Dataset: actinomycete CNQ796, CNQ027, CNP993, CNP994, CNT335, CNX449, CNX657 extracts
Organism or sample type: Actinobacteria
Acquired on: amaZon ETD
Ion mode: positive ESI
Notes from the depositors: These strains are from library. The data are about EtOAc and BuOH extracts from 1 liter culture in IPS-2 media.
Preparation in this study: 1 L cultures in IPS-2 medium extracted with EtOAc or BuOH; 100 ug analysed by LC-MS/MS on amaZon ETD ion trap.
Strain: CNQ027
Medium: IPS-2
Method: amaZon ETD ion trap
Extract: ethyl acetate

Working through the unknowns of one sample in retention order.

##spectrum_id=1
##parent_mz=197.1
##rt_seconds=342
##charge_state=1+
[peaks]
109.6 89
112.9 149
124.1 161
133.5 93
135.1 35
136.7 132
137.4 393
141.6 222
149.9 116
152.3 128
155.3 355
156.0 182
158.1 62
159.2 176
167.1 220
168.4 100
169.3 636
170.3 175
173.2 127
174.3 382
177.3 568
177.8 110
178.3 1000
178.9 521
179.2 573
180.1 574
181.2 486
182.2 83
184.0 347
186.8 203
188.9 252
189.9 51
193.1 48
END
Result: Tentative composition C7H14N2NaO3+. This spectrum alone may not be enough to confirm it.

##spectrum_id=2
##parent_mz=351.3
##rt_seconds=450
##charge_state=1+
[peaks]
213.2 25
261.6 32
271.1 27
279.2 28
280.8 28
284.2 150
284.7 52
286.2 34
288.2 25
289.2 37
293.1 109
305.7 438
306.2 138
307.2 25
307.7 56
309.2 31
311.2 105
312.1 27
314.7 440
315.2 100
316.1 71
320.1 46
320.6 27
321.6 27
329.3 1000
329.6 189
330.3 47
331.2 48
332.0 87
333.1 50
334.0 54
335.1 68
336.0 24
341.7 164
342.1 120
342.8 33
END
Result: Tentative composition C19H39N6+. This spectrum alone may not be enough to confirm it.

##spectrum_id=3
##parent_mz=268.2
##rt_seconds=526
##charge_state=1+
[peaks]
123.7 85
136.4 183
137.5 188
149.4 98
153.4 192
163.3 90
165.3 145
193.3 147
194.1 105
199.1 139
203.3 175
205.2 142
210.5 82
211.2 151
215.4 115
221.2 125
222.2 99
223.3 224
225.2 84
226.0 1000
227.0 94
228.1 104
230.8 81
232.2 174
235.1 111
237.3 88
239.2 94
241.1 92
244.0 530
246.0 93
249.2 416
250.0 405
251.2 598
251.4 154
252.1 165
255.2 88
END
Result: Tentative composition C13H22N3O3+. This spectrum alone may not be enough to confirm it.
